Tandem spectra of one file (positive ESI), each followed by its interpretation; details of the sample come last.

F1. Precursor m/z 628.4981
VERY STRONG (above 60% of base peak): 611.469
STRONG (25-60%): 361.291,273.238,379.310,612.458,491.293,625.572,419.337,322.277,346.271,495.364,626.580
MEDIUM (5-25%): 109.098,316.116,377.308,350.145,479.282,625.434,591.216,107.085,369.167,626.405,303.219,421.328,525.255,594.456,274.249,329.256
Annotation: Precursor loses NH3 to 611.469. Fragments with one fitting formula: 107.085 C8H11+. tR 28.4 min.

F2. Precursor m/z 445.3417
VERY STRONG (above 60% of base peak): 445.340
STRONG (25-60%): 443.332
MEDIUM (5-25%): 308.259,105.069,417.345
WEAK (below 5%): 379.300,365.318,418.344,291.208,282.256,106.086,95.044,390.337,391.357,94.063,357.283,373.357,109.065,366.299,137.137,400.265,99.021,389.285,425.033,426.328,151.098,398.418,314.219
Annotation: Precursor loses CO to 417.345. Fragments with one fitting formula: 106.086 C4H12NO2+. tR 28.5 min.

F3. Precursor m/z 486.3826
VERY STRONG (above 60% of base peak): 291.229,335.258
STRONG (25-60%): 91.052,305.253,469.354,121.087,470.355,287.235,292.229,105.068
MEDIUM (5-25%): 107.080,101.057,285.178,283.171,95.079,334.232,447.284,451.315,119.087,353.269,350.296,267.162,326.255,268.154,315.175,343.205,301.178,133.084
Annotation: Precursor loses NH3 to 469.354. Fragments with one fitting formula: 107.080 C3H11N2O2+. tR 28.5 min.

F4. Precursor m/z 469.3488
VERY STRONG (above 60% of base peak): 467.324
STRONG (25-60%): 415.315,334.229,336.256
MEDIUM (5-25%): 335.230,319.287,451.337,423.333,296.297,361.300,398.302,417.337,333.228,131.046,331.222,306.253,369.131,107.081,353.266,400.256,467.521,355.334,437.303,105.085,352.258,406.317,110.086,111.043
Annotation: Precursor loses H2O to 451.337, 3 H2O to 415.315. tR 28.6 min.

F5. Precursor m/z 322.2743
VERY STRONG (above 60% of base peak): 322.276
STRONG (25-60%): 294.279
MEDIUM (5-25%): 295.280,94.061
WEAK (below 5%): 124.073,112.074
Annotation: Ranked ion formulas (unconfirmed): C20H36NO2+, score 0.76. Top candidate: [M+H]+ of C20H35NO2. Assuming C20H36NO2+: fragments: 294.279 C19H36NO+, 112.074 C6H10NO+. Precursor loses CO to 294.279. tR 29.0 min.

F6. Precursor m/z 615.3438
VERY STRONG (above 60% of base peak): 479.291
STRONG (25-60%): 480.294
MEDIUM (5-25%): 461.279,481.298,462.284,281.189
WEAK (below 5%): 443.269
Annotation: Ranked ion formulas (unconfirmed): C35H52O7P+, score 0.23. tR 29.1 min.

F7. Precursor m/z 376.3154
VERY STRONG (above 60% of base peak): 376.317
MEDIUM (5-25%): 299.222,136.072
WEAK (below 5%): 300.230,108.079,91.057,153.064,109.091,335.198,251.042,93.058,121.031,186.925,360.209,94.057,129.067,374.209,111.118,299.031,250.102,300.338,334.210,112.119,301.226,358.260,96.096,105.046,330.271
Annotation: Tentative composition C22H43NNaO2+. Another ion of the same compound would help confirm this. tR 29.1 min.

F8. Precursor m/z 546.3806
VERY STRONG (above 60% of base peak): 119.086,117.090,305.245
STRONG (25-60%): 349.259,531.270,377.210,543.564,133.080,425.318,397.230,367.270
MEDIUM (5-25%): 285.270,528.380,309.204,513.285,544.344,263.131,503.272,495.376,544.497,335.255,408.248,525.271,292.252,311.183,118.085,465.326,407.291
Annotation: Fragments with one fitting formula: 119.086 C9H11+, 118.085 C5H12NO2+. tR 29.2 min.

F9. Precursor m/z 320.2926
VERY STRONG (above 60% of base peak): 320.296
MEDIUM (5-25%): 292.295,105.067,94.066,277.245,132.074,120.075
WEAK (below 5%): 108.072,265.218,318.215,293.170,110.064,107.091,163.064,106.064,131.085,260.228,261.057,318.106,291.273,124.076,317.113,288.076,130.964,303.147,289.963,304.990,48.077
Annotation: Precursor loses CO to 292.295. Fragments with one fitting formula: 124.076 C7H10NO+, 94.066 C6H8N+. tR 29.3 min.

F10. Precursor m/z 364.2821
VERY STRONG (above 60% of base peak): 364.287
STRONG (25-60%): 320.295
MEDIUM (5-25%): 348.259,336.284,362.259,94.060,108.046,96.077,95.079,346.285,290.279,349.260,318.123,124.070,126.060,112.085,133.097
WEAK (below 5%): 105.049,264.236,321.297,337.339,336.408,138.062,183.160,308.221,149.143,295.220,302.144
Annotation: Precursor loses CO to 336.284, C2H2O3 to 290.279. tR 29.3 min.

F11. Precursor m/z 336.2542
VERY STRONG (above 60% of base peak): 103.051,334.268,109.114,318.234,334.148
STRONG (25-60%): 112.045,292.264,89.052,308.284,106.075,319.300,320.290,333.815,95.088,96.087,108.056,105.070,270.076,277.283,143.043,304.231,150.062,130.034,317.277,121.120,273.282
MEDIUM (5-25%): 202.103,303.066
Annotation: Tentative composition C20H34NO3+. Some main peaks are unassigned, so the spectrum may be mixed. tR 29.4 min.

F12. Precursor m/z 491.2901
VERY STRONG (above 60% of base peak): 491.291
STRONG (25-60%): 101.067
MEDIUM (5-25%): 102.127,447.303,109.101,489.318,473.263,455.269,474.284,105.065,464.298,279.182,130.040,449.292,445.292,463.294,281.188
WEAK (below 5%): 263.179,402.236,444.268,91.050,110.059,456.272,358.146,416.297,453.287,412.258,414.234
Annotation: Precursor loses CO to 463.294, 2 H2O to 455.269. Fragments with one fitting formula: 109.101 C8H13+, 102.127 C6H16N+. tR 29.5 min.

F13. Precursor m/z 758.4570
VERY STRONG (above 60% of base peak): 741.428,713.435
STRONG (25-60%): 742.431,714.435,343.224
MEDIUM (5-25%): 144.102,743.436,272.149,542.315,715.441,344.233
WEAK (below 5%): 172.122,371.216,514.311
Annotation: Precursor loses NH3 to 741.428, CH3NO to 713.435. tR 29.9 min.

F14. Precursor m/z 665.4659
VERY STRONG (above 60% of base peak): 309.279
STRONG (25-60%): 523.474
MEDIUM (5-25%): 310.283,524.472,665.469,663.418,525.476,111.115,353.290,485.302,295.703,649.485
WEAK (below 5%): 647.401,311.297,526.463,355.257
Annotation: Tentative composition C36H66NaO9+. This spectrum alone may not be enough to confirm it. (p = 0.68). tR 30.2 min.
Annotated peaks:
- 523.474: C33H63O4+
- 485.302: C24H46NaO8+
- 355.257: C22H36NaO2+
- 309.279: C20H37O2+
- 111.115: C8H15+

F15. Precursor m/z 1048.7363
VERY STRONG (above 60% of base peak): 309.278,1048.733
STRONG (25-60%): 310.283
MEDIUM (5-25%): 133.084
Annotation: Tentative composition C52H106NO19+. (p = 0.50). tR 30.8 min.
Annotated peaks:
- 1048.733: C52H106NO19+ (precursor)
- 309.278: C20H37O2+
- 133.084: C6H13O3+
Structure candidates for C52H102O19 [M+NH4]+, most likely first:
- CCCCCCCCC=CCCCCCCCC(=O)OCCOCCOCCOCCOCCOCCOCCOCCOCCOCCOCCOCCOCCOCCOCCOCCOCCO (in silico): 0.20
- none of these: 0.80

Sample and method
Organism or sample type: Bacillus subtilis
Acquired on: micrOTOF-Q II
Run details: medium: A1 liquid medium; extract: ethyl acetate; insecticidal activity class: C; material: bacterial culture extract; method: C18 reverse phase, ESI positive, micrOTOF-Q II
Dataset: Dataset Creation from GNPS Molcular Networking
